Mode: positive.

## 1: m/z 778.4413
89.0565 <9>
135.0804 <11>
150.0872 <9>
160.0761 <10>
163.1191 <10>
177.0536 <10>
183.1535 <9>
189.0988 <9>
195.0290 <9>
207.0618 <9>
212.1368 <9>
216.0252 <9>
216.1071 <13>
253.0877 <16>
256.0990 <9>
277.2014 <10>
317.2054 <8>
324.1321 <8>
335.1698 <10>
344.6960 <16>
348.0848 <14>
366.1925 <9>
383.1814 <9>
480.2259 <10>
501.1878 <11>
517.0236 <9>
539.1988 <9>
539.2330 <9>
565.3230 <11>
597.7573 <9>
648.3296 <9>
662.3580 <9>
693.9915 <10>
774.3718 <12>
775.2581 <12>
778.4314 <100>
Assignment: Best ion formula, uncertain: C32H69NNaO18+. This ion alone may not settle the call. RT = 3.0 min

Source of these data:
Sample origin: Citrus sinensis
Instrument: maXis 4G
Study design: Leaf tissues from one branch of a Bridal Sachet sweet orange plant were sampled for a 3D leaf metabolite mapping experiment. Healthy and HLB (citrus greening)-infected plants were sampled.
This injection: extract: ethanol (100%); material: leaf
Project: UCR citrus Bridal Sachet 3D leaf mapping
